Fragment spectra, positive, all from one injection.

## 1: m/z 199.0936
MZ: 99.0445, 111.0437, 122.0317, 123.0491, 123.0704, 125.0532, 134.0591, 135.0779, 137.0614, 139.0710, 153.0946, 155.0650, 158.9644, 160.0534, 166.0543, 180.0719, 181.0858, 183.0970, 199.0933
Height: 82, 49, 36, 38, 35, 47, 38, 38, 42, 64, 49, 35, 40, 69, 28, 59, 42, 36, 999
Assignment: Tentative composition C8H16NaO4+. This scan alone may not settle the call. Eluted at 39 s.

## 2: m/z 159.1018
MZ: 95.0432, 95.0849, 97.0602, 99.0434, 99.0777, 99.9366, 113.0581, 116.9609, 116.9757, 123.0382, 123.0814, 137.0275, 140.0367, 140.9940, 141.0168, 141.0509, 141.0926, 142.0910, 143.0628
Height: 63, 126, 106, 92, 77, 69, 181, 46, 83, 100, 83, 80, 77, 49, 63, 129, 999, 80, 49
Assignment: The ion is C8H15O3+. This scan alone may not settle the call. Eluted at 37 s.

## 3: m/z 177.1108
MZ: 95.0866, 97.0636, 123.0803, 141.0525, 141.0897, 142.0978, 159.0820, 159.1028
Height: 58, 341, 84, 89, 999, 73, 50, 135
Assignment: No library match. No confident formula. Mass differences fit 2 H2O to 141.0897. Eluted at 38 s.
